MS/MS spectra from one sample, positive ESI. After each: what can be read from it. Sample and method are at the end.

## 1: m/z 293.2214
Strong, 20-100%: 131.1177 [C6H15N2O+]; 163.1115 [C11H15O+]
Weak, 0-20%: 84.0808 [C5H10N+]; 86.0964 [C5H12N+]; 111.0803 [C7H11O+]; 114.0913 [C6H12NO+]; 181.0972 [C9H13N2O2+]; 199.1071; 276.1589; 293.2218 [precursor]
-> C17H29N2O2+; most likely C17H28N2O2 as [M+H]+. No structure assigned. Observed at 159 s.

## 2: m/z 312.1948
Strong, 20-100%: 164.1068 [C10H14NO+]; 269.1403 [C17H19NO2+•]; 312.1947 [precursor]
Weak, 0-20%: 240.1015 [C15H14NO2+ (loss of C5H12)]; 254.1169 [C16H16NO2+ (loss of C4H10)]; 268.1326 [C17H18NO2+ (loss of C3H8)]; 270.1481 [C17H20NO2+ (loss of C3H6)]; 284.1640 [C18H22NO2+ (loss of C2H4)]; 296.1635 [C19H22NO2+ (loss of CH4)]; 297.1714 [C19H23NO2+•]
-> [M+H]+ of C20H25NO2; a weak lead is CC1=CC(=O)C(C(C)C)=CC1=Nc1cc(C(C)C)c(O)cc1C or something close to it. Observed at 328 s.
Ranked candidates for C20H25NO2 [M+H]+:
- 41% CC1=CC(=O)C(C(C)C)=CC1=Nc1cc(C(C)C)c(O)cc1C
- 59% none of these

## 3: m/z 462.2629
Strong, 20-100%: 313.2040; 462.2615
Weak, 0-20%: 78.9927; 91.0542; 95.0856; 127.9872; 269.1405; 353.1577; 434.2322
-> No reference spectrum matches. Tentative formulas, best first: C29H36NO4+ (74% of fragment height). The first would be C29H35NO4 as [M+H]+. Assuming C29H36NO4+: fragment formulas: 434.2322 C27H32NO4+, 95.0856 C7H11+, 91.0542 C7H7+. Precursor loses C2H4 to 434.2322. Observed at 376 s.

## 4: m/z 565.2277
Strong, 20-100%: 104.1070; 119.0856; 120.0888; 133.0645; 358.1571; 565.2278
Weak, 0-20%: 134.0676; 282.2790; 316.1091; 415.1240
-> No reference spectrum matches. No formula scored well. Fragments with one fitting formula: 119.0856 C9H11+, 104.1070 C5H14NO+. Often a marker: 104.1070 (choline); isomers are possible. Observed at 382 s.

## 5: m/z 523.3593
Strong, 20-100%: 523.3593 [precursor]
Weak, 0-20%: 81.0702 [C6H9+]; 83.0855 [C6H11+]; 95.0853 [C7H11+]; 101.0595 [C5H9O2+]; 109.1013 [C8H13+]; 111.0439 [C6H7O2+]; 123.1168 [C9H15+]; 469.3979; 487.4149
-> Tentative composition C28H52NaO7+. Observed at 411 s.

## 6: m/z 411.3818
Strong, 20-100%: 81.0699 [C6H9+]; 83.0855 [C6H11+]; 95.0854 [C7H11+]; 97.1010 [C7H13+]; 109.1010 [C8H13+]; 111.1167 [C8H15+]; 128.1069; 147.1166 [C11H15+]; 245.2260; 263.2366
-> Tentative composition C26H51O3+. This ion alone may not settle the call. Observed at 417 s.

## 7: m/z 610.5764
Strong, 20-100%: 81.0699 [C6H9+]; 83.0856 [C6H11+]; 95.0854 [C7H11+]; 97.1010 [C7H13+]; 109.1011 [C8H13+]; 123.1166 [C9H15+]; 282.2783 [C18H36NO+]; 310.3096 [C20H40NO+]; 529.4974 [C36H65O2+ (loss of C2H11NO2)]; 565.5665
-> Tentative composition C38H76NO4+. This ion alone may not settle the call. Observed at 483 s.

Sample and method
Sample origin: Homo sapiens
Instrument: Q Exactive
Extract: methanol-water (1:1)
Clinical group: no disease reported
Material: tooth powder
Method: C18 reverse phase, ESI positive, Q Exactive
Data set: phase2 1000 teeth
Repository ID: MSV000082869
